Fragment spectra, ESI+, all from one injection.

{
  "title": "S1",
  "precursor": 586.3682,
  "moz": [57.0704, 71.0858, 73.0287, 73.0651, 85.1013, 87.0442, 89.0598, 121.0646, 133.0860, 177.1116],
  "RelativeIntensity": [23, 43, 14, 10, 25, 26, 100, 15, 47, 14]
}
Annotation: Low-mass fragments fit 133.0860 C6H13O3+, 121.0646 C8H9O+, 89.0598 C4H9O2+, 87.0442 C4H7O2+, 85.1013 C6H13+, 73.0651 C4H9O+, 73.0287 C3H5O2+, 71.0858 C5H11+. Often a marker: 133.0860 (polyethylene glycol unit), 89.0598 (polyethylene glycol unit); isomers are possible. Formula: undetermined. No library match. It comes off at 6.5 min.

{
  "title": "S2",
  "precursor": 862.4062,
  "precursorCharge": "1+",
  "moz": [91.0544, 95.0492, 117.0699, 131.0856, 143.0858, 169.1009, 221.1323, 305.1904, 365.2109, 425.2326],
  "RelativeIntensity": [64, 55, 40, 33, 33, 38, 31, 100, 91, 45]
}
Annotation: Low-mass fragments fit 169.1009 C13H13+, 143.0858 C11H11+, 131.0856 C10H11+, 117.0699 C9H9+, 95.0492 C6H7O+, 91.0544 C7H7+. Often a marker: 91.0544 (benzyl or tropylium); isomers are possible. Formula: undetermined. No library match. It comes off at 5.6 min.

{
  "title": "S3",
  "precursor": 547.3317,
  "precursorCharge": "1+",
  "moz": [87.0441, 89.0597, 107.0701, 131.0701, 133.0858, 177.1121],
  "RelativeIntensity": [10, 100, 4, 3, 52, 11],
  "annotation": ["C4H7O2+", "C4H9O2+", "", "", "C6H13O3+", "C8H17O4+"]
}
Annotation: Likely dodecaethylene glycol, OCCOCCOCCOCCOCCOCCOCCOCCOCCOCCOCCOCCO or a close isomer (C24H50O13, [M+H]+). Likely class: Organooxygen compounds. Estimated probability 0.82. It comes off at 7.2 min.
Chance of each structure for C24H50O13 [M+H]+: dodecaethylene glycol, OCCOCCOCCOCCOCCOCCOCCOCCOCCOCCOCCOCCO, p=42% | something else, p=58%

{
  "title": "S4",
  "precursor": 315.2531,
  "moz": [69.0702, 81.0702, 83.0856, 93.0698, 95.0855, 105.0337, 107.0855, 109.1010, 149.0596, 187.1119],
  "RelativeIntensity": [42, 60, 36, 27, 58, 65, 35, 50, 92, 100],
  "annotation": ["C5H9+", "C6H9+", "C6H11+", "C7H9+", "C7H11+", "C7H5O+", "C8H11+", "C8H13+", "", ""]
}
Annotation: Ion C18H35O4+, likely [M+H]+ of C18H34O4; structure open. Estimated probability 0.72. It comes off at 6.1 min.

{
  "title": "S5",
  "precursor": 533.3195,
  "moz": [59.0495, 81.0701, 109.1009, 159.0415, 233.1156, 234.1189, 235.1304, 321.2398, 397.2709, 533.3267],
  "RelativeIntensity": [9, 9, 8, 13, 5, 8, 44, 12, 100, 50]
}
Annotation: Low-mass fragments fit 109.1009 C8H13+, 81.0701 C6H9+, 59.0495 C3H7O+. Formula: undetermined. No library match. It comes off at 7.6 min.

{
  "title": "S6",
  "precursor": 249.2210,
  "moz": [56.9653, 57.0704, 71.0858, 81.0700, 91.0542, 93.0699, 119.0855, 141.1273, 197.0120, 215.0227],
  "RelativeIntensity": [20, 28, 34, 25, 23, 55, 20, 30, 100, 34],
  "annotation": ["", "C4H9+ (C13H20O lost)", "C5H11+ (C12H18O lost)", "C6H9+ (C11H20O lost)", "C7H7+ (C10H22O lost)", "C7H9+ (C10H20O lost)", "C9H11+ (C8H18O lost)", "C9H17O+ (C8H12 lost)", "", ""]
}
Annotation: Ion formula C17H29O+; adduct and structure open. A better scan would help confirm this. Estimated probability 0.97. It comes off at 5.8 min.

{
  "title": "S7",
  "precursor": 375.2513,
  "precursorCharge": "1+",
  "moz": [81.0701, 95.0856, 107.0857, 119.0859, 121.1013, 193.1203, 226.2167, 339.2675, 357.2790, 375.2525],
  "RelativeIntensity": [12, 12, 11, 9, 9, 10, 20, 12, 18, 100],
  "annotation": ["C6H9+", "C7H11+", "C8H11+", "C9H11+", "C9H13+", "", "", "", "", "C23H35O4+ (precursor)"]
}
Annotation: Ion formula probably C23H35O4+. A better scan would help confirm this. Estimated probability 0.55. It comes off at 5.7 min.

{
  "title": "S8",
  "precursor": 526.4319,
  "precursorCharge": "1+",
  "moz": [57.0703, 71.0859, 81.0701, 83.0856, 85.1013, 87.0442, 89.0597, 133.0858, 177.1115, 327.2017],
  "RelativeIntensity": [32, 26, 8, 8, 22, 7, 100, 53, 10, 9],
  "annotation": ["C4H9+", "C5H11+", "C6H9+", "C6H11+", "C6H13+", "C4H7O2+", "", "", "", "C14H31O8+ (C13H29N lost)"]
}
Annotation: [M+NH4]+ of C27H56O8; a weak lead is CCCCCCCCCCCCCOCCOCCOCCOCCOCCOCCOCCO or something close to it. Likely class: Organooxygen compounds. Estimated probability 0.68. It comes off at 7.7 min.
Chance of each structure for C27H56O8 [M+NH4]+: CCCCCCCCCCCCCOCCOCCOCCOCCOCCOCCOCCO, p=68% | CC(C)CCCCCCCCCCOCCOCCOCCOCCOCCOCCOCCO, p=4% | something else, p=28%

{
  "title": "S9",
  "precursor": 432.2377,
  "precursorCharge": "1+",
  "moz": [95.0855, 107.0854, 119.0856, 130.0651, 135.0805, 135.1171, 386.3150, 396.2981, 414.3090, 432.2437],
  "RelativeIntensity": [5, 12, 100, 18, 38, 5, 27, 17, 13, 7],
  "annotation": ["C7H11+", "C8H11+", "C9H11+", "C9H8N+", "C9H11O+", "C10H15+", "", "", "", ""]
}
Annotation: Ion formula probably C24H34NO6+. Estimated probability 0.78. It comes off at 5.6 min.

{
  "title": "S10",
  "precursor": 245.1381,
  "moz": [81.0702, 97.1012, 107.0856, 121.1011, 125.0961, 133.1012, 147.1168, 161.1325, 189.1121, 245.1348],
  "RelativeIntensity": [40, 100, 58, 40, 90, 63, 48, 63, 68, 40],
  "annotation": ["C6H9+ (C6H12O5 lost)", "C7H13+ (C5H8O5 lost)", "C8H11+ (C4H10O5 lost)", "C9H13+ (C3H8O5 lost)", "C8H13O+ (C4H8O4 lost)", "C10H13+ (C2H8O5 lost)", "C11H15+ (CH6O5 lost)", "", "C9H17O4+ (C3H4O lost)", ""]
}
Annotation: Ion formula C12H21O5+; adduct and structure open. A better scan would help confirm this. Estimated probability 0.95. It comes off at 5.9 min.

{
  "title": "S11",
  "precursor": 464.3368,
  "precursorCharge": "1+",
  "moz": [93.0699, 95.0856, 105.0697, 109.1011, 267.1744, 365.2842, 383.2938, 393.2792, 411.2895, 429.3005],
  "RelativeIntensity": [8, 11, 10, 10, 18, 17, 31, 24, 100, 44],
  "annotation": ["C7H9+", "C7H11+", "C8H9+", "C8H13+", "", "C26H37O+ (CH9NO4 lost)", "C26H39O2+ (CH7NO3 lost)", "C27H37O2+ (H9NO3 lost)", "C27H39O3+ (2 H2O + NH3 lost)", "C27H41O4+ (H2O + NH3 lost)"]
}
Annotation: Ion C27H46NO5+, likely [M+NH4]+ of C27H42O5; structure open. Estimated probability 0.79. It comes off at 5.6 min.

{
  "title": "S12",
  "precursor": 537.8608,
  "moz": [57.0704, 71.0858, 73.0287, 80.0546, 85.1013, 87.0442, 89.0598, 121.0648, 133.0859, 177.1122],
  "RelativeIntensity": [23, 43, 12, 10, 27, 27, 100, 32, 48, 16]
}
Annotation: Low-mass fragments fit 133.0859 C6H13O3+, 121.0648 C8H9O+, 89.0598 C4H9O2+, 87.0442 C4H7O2+, 85.1013 C6H13+, 73.0287 C3H5O2+, 71.0858 C5H11+, 57.0704 C4H9+. Often a marker: 133.0859 (polyethylene glycol unit), 89.0598 (polyethylene glycol unit); isomers are possible. Formula: undetermined. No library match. It comes off at 6.7 min.

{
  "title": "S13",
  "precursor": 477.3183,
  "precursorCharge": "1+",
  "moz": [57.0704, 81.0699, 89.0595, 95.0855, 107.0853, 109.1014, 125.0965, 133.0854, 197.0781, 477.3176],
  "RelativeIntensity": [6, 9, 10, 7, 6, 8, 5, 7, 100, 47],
  "annotation": ["C4H9+", "C6H9+", "", "C7H11+", "C8H11+", "C8H13+", "C8H13O+", "", "C8H14NaO4+", "C26H46NaO6+ (precursor)"]
}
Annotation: Ion formula probably C26H46NaO6+. Estimated probability 0.68. It comes off at 7.6 min.

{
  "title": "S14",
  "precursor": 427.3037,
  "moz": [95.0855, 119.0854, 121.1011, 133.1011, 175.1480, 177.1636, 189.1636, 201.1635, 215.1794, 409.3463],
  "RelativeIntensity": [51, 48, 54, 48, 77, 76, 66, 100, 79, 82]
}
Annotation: Low-mass fragments fit 133.1011 C10H13+, 121.1011 C9H13+, 119.0854 C9H11+, 95.0855 C7H11+. Formula: undetermined. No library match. It comes off at 8.1 min.

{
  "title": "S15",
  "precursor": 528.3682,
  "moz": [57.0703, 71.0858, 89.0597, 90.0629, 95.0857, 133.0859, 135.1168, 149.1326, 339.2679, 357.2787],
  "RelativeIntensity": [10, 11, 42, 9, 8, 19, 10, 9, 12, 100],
  "annotation": ["C4H9+", "C5H11+", "", "", "C7H11+", "", "C10H15+", "C11H17+", "C24H35O+ (C8H15NO4 lost)", "C24H37O2+ (C8H13NO3 lost)"]
}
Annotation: Ion C32H50NO5+, likely [M+NH4]+ of C32H46O5; structure open. Estimated probability 0.85. It comes off at 7.5 min.

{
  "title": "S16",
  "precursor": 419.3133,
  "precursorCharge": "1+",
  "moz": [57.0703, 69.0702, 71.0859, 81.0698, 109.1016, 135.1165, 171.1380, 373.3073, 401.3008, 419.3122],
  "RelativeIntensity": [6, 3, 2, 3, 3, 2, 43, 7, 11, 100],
  "annotation": ["C4H9+", "C5H9+", "C5H11+", "C6H9+", "C8H13+", "C10H15+", "C10H19O2+", "C23H42NaO2+ (CH2O2 lost)", "", "C24H44NaO4+ (precursor)"]
}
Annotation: Ion C24H44NaO4+, likely [M+Na]+ of C24H44O4; structure open. A better scan would help confirm this. Estimated probability 0.79. It comes off at 8.0 min.

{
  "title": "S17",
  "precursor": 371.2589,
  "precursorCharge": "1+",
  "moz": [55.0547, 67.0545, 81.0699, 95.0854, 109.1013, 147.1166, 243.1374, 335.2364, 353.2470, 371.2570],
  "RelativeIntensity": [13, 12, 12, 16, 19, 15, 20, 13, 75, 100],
  "annotation": ["C4H7+", "C5H7+", "C6H9+", "C7H11+", "C8H13+", "C11H15+", "C16H19O2+ (C8H16O lost)", "C24H31O+ (2 H2O lost)", "C24H33O2+ (H2O lost)", "C24H35O3+ (precursor)"]
}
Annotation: Likely 3-alpha-7-beta-12-keto, CC(CCC(=O)O)C1CCC2C3C(O)CC4CC(O)CCC4(C)C3CC(=O)C12C or a close isomer (C24H38O5, [M+H-2H2O]+). Estimated probability 0.82. It comes off at 5.4 min.
Chance of each structure: 3-alpha-7-beta-12-keto, CC(CCC(=O)O)C1CCC2C3C(O)CC4CC(O)CCC4(C)C3CC(=O)C12C as [M+H-2H2O]+, p=40% | 9(11),(5beta)-Cholenic acid-3alpha-ol-12-one, CC(CCC(=O)O)C1CCC2C3CCC4CC(O)CCC4(C)C3=CC(=O)C12C as [M+H-H2O]+, p=6% | 3alpha,12beta-Dihydroxy-11-oxo-5beta-cholan-24-oic Acid, CC(CCC(=O)O)C1CCC2C3CCC4CC(O)CCC4(C)C3C(=O)C(O)C12C as [M+H-2H2O]+, p=4% | something else, p=50%

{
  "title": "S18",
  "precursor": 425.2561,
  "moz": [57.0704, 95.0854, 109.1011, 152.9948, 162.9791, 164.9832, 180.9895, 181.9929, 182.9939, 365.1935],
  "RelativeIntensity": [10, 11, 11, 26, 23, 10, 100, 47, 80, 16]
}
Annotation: Low-mass fragments fit 109.1011 C8H13+, 95.0854 C7H11+, 57.0704 C4H9+. Formula: undetermined. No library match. It comes off at 7.3 min.

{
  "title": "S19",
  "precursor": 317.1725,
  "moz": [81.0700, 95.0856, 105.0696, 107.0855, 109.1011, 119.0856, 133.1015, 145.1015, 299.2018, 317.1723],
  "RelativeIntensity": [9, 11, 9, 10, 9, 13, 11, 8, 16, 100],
  "annotation": ["C6H9+", "C7H11+", "C8H9+", "C8H11+", "C8H13+", "C9H11+ (C8H15NaO4 lost)", "C10H13+ (C7H13NaO4 lost)", "C11H13+ (C6H13NaO4 lost)", "", "C17H26NaO4+ (precursor)"]
}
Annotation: Ion C17H26NaO4+, likely [M+Na]+ of C17H26O4; structure open. Estimated probability 0.73. It comes off at 6.0 min.

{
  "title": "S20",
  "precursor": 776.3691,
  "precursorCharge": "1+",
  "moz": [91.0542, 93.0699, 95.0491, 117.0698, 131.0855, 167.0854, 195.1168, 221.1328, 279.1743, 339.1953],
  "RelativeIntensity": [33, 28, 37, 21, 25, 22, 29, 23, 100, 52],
  "annotation": ["C7H7+", "C7H9+", "C6H7O+", "C9H9+", "C10H11+", "C13H11+", "C15H15+", "C17H17+", "C20H23O+", "C22H27O3+"]
}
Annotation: Ion C36H58NO17+, likely [M+NH4]+ of C36H54O17; structure open. Estimated probability 0.85. It comes off at 5.4 min.

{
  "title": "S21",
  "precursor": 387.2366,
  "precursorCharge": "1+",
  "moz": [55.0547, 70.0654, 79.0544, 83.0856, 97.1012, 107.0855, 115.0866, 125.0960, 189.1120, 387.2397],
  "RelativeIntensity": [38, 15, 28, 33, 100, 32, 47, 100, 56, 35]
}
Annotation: Low-mass fragments fit 125.0960 C8H13O+, 115.0866 C5H11N2O+, 107.0855 C8H11+, 97.1012 C7H13+, 83.0856 C6H11+, 79.0544 C6H7+, 70.0654 C4H8N+, 55.0547 C4H7+. Often a marker: 70.0654 (proline immonium); isomers are possible. Formula: undetermined. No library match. It comes off at 5.5 min.

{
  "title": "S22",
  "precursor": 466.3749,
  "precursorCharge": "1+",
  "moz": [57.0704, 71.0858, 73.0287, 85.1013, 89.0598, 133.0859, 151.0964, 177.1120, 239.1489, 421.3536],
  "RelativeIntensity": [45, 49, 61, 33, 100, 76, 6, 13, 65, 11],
  "annotation": ["C4H9+", "C5H11+", "C3H5O2+", "C6H13+", "", "", "C6H15O4+", "", "C10H23O6+", "C23H49O6+ (CH3NO lost)"]
}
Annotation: Ion C24H52NO7+, likely [M+NH4]+ of C24H48O7; structure open. Likely class: Carboxylic acids and derivatives. A better scan would help confirm this. Estimated probability 0.81. It comes off at 7.9 min.
Chance of each structure for C24H48O7 [M+NH4]+: CCCCCCCCCCCCCC(=O)OCCOCCOCCOCCOCCO, p=5% | CCCCCCCCCCCCCOCCOCCOCCOCCOCCOC=O (in silico), p=5% | CCCCCCCCCCCCOCCOCCOCCOCCOCCOC(C)=O, p=3% | something else, p=87%

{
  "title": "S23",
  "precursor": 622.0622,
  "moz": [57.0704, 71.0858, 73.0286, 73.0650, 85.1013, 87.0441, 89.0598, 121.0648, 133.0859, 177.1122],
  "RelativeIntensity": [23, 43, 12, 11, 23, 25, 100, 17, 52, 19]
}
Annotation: Low-mass fragments fit 133.0859 C6H13O3+, 121.0648 C8H9O+, 89.0598 C4H9O2+, 87.0441 C4H7O2+, 85.1013 C6H13+, 73.0650 C4H9O+, 73.0286 C3H5O2+, 71.0858 C5H11+, 57.0704 C4H9+. Often a marker: 133.0859 (polyethylene glycol unit), 89.0598 (polyethylene glycol unit); isomers are possible. Formula: undetermined. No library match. It comes off at 6.5 min.

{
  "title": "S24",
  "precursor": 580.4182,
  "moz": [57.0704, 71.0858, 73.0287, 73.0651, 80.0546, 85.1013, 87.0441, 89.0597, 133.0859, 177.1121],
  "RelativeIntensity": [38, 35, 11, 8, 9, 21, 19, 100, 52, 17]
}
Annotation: Low-mass fragments fit 133.0859 C6H13O3+, 89.0597 C4H9O2+, 87.0441 C4H7O2+, 85.1013 C6H13+, 73.0651 C4H9O+, 73.0287 C3H5O2+, 71.0858 C5H11+, 57.0704 C4H9+. Often a marker: 133.0859 (polyethylene glycol unit), 89.0597 (polyethylene glycol unit); isomers are possible. Tentative formulas, best first: C31H59NNaO7+ (85% of fragment height). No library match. It comes off at 6.8 min.

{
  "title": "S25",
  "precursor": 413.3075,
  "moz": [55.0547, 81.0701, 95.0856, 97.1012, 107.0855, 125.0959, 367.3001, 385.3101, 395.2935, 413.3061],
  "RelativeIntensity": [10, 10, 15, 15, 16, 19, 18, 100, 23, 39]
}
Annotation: Low-mass fragments fit 125.0959 C8H13O+, 107.0855 C8H11+, 97.1012 C7H13+, 95.0856 C7H11+, 81.0701 C6H9+, 55.0547 C4H7+. Formula: undetermined. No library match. It comes off at 5.9 min.

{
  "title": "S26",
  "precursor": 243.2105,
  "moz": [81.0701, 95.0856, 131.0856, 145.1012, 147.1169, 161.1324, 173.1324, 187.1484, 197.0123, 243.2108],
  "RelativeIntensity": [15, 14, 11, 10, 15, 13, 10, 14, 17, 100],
  "annotation": ["C6H9+ (C12H18 lost)", "C7H11+ (C11H16 lost)", "C10H11+ (C8H16 lost)", "C11H13+ (C7H14 lost)", "C11H15+ (C7H12 lost)", "C12H17+ (C6H10 lost)", "C13H17+ (C5H10 lost)", "C14H19+ (C4H8 lost)", "", "C18H27+ (precursor)"]
}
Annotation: Ion formula C18H27+; adduct and structure open. Estimated probability 1.00. It comes off at 6.4 min.

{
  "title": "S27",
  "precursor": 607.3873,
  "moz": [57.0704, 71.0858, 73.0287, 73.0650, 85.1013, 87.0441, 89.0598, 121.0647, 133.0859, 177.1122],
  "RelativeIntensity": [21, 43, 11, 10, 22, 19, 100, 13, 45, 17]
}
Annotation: Low-mass fragments fit 133.0859 C6H13O3+, 121.0647 C8H9O+, 89.0598 C4H9O2+, 87.0441 C4H7O2+, 85.1013 C6H13+, 73.0650 C4H9O+, 73.0287 C3H5O2+, 71.0858 C5H11+, 57.0704 C4H9+. Often a marker: 133.0859 (polyethylene glycol unit), 89.0598 (polyethylene glycol unit); isomers are possible. Formula: undetermined. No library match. It comes off at 6.5 min.

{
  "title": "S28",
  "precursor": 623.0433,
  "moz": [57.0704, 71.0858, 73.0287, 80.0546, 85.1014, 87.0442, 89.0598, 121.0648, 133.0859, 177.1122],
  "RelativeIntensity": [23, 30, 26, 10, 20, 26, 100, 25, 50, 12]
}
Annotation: Low-mass fragments fit 133.0859 C6H13O3+, 121.0648 C8H9O+, 89.0598 C4H9O2+, 87.0442 C4H7O2+, 85.1014 C6H13+, 73.0287 C3H5O2+, 71.0858 C5H11+. Often a marker: 133.0859 (polyethylene glycol unit), 89.0598 (polyethylene glycol unit); isomers are possible. Tentative formulas, best first: C25H20O17P+ (77% of fragment height). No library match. It comes off at 6.5 min.

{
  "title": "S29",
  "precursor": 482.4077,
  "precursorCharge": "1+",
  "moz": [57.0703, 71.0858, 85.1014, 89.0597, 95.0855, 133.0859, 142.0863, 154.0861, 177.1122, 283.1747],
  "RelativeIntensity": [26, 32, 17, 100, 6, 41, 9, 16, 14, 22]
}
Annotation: Low-mass fragments fit 154.0861 C8H12NO2+, 142.0863 C7H12NO2+, 133.0859 C6H13O3+, 95.0855 C7H11+, 89.0597 C4H9O2+, 85.1014 C6H13+, 71.0858 C5H11+, 57.0703 C4H9+. Often a marker: 133.0859 (polyethylene glycol unit), 89.0597 (polyethylene glycol unit); isomers are possible. Formula: undetermined. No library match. It comes off at 7.7 min.

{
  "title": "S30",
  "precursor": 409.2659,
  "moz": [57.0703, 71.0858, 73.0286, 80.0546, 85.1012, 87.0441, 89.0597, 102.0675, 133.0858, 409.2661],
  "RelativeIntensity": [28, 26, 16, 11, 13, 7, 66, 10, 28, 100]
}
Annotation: Low-mass fragments fit 133.0858 C6H13O3+, 89.0597 C4H9O2+, 87.0441 C4H7O2+, 85.1012 C6H13+, 73.0286 C3H5O2+, 71.0858 C5H11+, 57.0703 C4H9+. Often a marker: 133.0858 (polyethylene glycol unit), 89.0597 (polyethylene glycol unit); isomers are possible. Formula: undetermined. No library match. It comes off at 7.1 min.

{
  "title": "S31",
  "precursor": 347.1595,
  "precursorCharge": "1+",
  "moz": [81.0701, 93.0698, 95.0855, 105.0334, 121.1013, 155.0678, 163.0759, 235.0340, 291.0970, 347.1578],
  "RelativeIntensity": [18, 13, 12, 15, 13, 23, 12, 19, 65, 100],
  "annotation": ["C6H9+", "C7H9+", "C7H11+", "C7H5O+", "C9H13+", "C6H12NaO3+ (C8H17O3P lost)", "C10H11O2+ (C4H18NaO4P lost)", "C6H13NaO6P+ (C8H16 lost)", "C10H21NaO6P+ (C4H8 lost)", "C14H29NaO6P+ (precursor)"]
}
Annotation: Ion C14H29NaO6P+, likely [M+Na]+ of C14H29O6P; structure open. A better scan would help confirm this. Estimated probability 0.90. It comes off at 6.3 min.
Chance of each structure for C14H29O6P [M+Na]+: CCCCOC(=O)COP(=O)(OCCCC)OCCCC (in silico), p=16% | something else, p=84%

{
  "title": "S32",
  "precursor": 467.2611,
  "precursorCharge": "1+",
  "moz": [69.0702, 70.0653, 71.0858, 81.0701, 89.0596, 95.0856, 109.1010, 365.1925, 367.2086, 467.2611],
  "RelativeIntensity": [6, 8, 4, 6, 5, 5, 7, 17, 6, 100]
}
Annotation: Low-mass fragments fit 109.1010 C8H13+, 95.0856 C7H11+, 89.0596 C4H9O2+, 81.0701 C6H9+, 71.0858 C5H11+, 70.0653 C4H8N+, 69.0702 C5H9+. Often a marker: 89.0596 (polyethylene glycol unit), 70.0653 (proline immonium); isomers are possible. Formula: undetermined. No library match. It comes off at 8.1 min.

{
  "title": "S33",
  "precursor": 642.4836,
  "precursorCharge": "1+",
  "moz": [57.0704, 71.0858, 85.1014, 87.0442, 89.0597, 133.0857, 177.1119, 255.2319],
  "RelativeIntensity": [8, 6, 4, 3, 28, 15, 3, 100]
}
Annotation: Low-mass fragments fit 133.0857 C6H13O3+, 89.0597 C4H9O2+, 71.0858 C5H11+, 57.0704 C4H9+. Often a marker: 133.0857 (polyethylene glycol unit), 89.0597 (polyethylene glycol unit); isomers are possible. Formula: undetermined. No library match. It comes off at 7.5 min.

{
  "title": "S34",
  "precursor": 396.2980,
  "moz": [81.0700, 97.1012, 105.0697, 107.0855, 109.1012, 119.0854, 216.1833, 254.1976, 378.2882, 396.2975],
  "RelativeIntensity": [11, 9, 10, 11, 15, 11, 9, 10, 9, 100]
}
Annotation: Ion formula probably C27H39O2+. What was isolated is the M+1 isotope of that ion. Estimated probability 0.89. It comes off at 5.5 min.

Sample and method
Source given for the study: environmental samples
Acquired on: Q Exactive
Method: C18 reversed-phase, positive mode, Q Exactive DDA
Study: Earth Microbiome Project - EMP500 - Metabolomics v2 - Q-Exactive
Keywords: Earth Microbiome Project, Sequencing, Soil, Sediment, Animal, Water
